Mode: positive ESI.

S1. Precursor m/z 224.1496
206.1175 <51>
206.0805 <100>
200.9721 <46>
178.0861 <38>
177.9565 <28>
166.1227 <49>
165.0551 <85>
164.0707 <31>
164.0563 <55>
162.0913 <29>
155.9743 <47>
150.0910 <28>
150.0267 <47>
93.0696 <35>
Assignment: Tentative composition C9H22NO5+. Another ion of the same compound would help confirm this. RT 1.1 min.

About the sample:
Source given for the study: Ocean Environmental Samples
MS platform: Q Exactive
Method: Q Exactive LC-MS
Project: 220420 PlumesBlooms EnvMetabOrbi
